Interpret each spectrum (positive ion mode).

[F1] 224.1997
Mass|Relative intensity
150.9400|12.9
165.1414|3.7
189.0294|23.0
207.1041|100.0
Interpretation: Ion formula C14H26NO+; adduct and structure open. Some main peaks are unassigned, so the spectrum may be mixed. RT 19.5 min.

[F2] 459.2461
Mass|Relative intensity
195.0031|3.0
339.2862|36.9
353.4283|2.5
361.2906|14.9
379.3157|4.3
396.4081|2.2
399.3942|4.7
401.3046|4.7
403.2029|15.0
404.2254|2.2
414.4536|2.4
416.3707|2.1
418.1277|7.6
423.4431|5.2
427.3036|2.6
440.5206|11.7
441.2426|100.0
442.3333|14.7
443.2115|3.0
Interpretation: Ion formula C21H41NaO7P+; adduct and structure open. RT 19.6 min.

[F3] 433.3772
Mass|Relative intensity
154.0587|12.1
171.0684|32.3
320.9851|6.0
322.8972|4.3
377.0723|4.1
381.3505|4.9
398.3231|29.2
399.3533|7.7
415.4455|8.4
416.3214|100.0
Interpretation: Tentative composition C27H49N2O2+. A better scan would help confirm this. Some main peaks are unassigned, so the spectrum may be mixed. RT 19.6 min.

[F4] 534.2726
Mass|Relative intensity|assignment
215.1431|2.8|
223.0513|2.8|
271.2046|5.8|C19H27O+
279.1140|10.9|
321.0281|8.8|
335.1757|16.2|C21H23N2O2+ (C13H13NO lost)
376.1750|3.3|
377.0901|32.8|C24H13N2O3+ (C10H23N lost)
377.1775|4.6|
432.2379|2.9|
433.1526|100.0|C28H21N2O3+ (C6H15N lost)
433.2411|3.5|
Interpretation: Tentative composition C34H36N3O3+. A better scan would help confirm this. Estimated probability 0.74. RT 19.7 min.

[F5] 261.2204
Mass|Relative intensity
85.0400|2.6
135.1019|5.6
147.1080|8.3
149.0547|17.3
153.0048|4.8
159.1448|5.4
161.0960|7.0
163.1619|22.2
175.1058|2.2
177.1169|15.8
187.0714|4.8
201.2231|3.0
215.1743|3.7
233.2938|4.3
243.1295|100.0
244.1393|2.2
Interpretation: Ion formula C18H29O+; adduct and structure open. A better scan would help confirm this. Some main peaks are unassigned, so the spectrum may be mixed. RT 19.8 min.

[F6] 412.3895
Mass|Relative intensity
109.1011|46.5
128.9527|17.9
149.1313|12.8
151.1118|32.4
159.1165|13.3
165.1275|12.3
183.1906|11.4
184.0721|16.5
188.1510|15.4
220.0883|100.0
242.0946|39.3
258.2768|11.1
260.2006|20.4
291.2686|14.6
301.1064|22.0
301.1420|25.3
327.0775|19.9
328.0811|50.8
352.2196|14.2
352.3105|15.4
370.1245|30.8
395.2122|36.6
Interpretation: Small ions: 165.1275 C11H17O+, 159.1165 C12H15+, 151.1118 C10H15O+, 109.1011 C8H13+. RT 19.8 min.

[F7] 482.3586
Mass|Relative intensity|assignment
104.0755|100.0|
184.0473|3.3|
283.1309|7.9|C11H24O6P+ (C13H29N lost)
292.2938|2.4|
340.3040|4.0|
341.2600|4.2|
419.3867|3.0|
423.3457|2.2|
437.4420|4.1|
463.3110|11.6|
464.3452|26.6|
465.3908|20.8|
Interpretation: Ion formula C24H53NO6P+; adduct and structure open. Likely class: Glycerophospholipids. A better scan would help confirm this. Estimated probability 0.97. RT 19.9 min.

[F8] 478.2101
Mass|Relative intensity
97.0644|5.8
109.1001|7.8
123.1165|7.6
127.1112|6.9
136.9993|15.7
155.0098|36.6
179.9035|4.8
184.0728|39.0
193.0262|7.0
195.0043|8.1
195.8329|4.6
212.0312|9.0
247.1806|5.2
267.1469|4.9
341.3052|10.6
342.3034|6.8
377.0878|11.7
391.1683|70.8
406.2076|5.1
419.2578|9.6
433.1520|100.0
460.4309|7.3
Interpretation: Precursor loses C2H7N to 433.1520. Small ions: 123.1165 C9H15+. RT 20.1 min.

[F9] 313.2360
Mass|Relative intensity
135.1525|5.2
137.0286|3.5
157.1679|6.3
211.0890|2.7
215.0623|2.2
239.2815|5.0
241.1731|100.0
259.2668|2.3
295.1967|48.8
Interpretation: Tentative composition C18H33O4+. Some main peaks are unassigned, so the spectrum may be mixed. RT 20.1 min.

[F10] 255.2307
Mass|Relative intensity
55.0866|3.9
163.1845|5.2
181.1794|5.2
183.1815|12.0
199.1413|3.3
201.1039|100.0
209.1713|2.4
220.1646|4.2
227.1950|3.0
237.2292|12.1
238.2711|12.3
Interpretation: Ion formula C16H31O2+; adduct and structure open. A better scan would help confirm this. Some main peaks are unassigned, so the spectrum may be mixed. RT 20.2 min.

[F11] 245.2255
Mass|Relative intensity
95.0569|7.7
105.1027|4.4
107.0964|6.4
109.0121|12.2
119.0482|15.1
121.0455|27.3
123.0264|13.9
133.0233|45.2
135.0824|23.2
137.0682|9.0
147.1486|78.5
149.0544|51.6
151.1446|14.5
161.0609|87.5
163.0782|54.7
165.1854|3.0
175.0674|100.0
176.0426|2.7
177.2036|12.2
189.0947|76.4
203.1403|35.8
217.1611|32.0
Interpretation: Ion formula C18H29+; adduct and structure open. A better scan would help confirm this. Some main peaks are unassigned, so the spectrum may be mixed. RT 20.4 min.

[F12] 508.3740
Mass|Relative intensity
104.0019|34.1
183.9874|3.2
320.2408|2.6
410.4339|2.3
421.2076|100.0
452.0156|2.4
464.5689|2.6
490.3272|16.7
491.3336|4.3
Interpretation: Tentative composition C26H55NO6P+. Some main peaks are unassigned, so the spectrum may be mixed. RT 20.7 min.

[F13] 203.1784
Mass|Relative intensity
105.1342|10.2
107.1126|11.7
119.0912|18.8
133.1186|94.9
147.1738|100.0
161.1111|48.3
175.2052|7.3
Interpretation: Ion formula C15H23+; adduct and structure open. A better scan would help confirm this. Some main peaks are unassigned, so the spectrum may be mixed. RT 20.7 min.

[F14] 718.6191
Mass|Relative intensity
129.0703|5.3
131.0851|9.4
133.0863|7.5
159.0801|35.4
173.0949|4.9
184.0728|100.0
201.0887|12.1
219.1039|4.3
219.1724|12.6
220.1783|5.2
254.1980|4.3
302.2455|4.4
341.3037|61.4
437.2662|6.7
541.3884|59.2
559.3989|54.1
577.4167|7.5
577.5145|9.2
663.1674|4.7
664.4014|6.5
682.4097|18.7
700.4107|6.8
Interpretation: Small ions: 133.0863 C6H13O3+, 131.0851 C10H11+, 129.0703 C10H9+. RT 20.8 min.

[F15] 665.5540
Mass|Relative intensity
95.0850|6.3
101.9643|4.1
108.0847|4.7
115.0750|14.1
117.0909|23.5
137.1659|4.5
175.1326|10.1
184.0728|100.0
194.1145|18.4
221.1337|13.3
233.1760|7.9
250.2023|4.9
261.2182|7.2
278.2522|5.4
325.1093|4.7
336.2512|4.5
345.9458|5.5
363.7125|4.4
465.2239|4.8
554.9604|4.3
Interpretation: Small ions: 117.0909 C6H13O2+, 95.0850 C7H11+. RT 21.0 min.

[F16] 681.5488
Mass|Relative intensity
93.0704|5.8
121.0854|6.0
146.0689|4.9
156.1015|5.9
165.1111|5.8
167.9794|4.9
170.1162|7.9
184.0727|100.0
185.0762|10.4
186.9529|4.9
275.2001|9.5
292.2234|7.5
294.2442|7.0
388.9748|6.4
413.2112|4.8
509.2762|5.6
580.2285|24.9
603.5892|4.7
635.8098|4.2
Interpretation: Small ions: 121.0854 C5H13O3+, 93.0704 C7H9+. RT 21.2 min.

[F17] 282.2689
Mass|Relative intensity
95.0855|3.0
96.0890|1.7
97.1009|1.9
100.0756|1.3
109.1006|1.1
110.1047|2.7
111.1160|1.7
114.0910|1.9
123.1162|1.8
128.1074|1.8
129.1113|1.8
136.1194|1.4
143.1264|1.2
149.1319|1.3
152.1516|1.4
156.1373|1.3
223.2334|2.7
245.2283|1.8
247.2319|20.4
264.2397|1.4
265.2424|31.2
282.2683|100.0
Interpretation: Precursor loses NH3 to 265.2424, H2O + NH3 to 247.2319. RT 21.6 min.

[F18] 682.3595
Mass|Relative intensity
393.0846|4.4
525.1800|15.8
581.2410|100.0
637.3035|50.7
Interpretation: Precursor loses C2H7N to 637.3035. Tentative formulas, best first: C35H56NO10S+ (score 0.58, explains 100%). Under C35H56NO10S+: fragments: 637.3035 C33H49O10S+, 581.2410 C29H41O10S+, 525.1800 C25H33O10S+, 393.0846 C15H21O10S+. RT 22.1 min.

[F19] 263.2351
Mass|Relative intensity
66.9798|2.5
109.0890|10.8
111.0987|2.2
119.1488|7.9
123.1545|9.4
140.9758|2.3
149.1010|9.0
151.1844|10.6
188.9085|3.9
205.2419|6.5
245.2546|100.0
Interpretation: Ion formula C18H31O+; adduct and structure open. A better scan would help confirm this. Some main peaks are unassigned, so the spectrum may be mixed. RT 22.2 min.

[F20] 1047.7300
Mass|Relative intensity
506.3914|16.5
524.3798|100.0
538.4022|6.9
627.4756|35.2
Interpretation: Ion formula C52H109N2O14P2+; adduct and structure open. A better scan would help confirm this. Some main peaks are unassigned, so the spectrum may be mixed. RT 22.6 min.

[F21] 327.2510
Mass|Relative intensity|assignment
175.0517|3.7|
189.0165|5.4|
239.1347|3.3|
255.2114|100.0|C19H27+ (H8O4 lost)
256.1107|4.1|
273.2431|5.7|C16H33O3+ (C3H2O lost)
282.2439|2.1|
299.1659|3.8|
309.2605|53.6|
310.3451|5.0|
Interpretation: Ion C19H35O4+, likely [M+H]+ of C19H34O4; structure open. A better scan would help confirm this. Estimated probability 0.71. RT 22.7 min.
Ranked candidates for C19H34O4 [M+H]+: 39% 1,6-dioxacyclohenicosane-7,21-dione, O=C1CCCCCCCCCCCCCC(=O)OCCCCO1; 61% something else

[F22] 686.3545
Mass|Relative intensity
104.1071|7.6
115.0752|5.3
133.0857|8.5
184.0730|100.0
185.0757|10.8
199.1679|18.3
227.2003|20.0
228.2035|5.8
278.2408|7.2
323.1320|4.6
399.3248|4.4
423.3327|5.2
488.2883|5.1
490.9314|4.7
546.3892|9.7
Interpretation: Small ions: 133.0857 C6H13O3+, 115.0752 C6H11O2+, 104.1071 C5H14NO+. RT 22.8 min.

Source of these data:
Organism or sample type: Mus musculus
Mass spectrometer: LTQ Orbitrap Velos
Study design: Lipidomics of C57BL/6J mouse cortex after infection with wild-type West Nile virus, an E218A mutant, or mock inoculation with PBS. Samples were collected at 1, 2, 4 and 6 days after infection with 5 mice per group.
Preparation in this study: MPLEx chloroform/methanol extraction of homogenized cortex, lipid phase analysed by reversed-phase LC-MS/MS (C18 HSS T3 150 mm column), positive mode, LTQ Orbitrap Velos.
Extract: MPLEx chloroform/methanol, lipid phase
Material: brain cortex
Treatment: wild-type West Nile virus
Time: 6 days
Strain: C57BL/6J
Method: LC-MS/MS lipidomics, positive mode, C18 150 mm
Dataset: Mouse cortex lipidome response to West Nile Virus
